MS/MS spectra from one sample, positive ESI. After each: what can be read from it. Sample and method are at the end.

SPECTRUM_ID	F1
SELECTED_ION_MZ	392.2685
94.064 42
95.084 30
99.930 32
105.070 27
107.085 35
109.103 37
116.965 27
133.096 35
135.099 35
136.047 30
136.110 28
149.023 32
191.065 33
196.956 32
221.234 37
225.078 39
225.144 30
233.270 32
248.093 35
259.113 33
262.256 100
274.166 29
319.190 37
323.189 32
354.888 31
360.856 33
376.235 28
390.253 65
Best ion formula, uncertain: C25H34N3O+. Some main peaks are unassigned, so the spectrum may be mixed. Eluted at 350 s.

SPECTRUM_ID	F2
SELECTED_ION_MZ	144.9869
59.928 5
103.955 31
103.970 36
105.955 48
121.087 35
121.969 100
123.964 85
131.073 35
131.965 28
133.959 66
Reads as inorganic or metal-containing ion. Confidence 0.80. Eluted at 656 s.

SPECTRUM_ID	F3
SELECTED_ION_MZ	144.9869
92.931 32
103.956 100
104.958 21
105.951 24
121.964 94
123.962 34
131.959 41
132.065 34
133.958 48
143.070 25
Reads as inorganic or metal-containing ion. Confidence 0.80. Eluted at 686 s.

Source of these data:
Listed for the study as a whole: Acropora, Porites
Acquired on: maXis
Run details: method: maXis qTOF positive mode; material: coral or algae tissue disc; setting: Vostok island; transect sample: D; extract: 70% methanol
Project: Southern Line Islands Coral Interactions metabolome
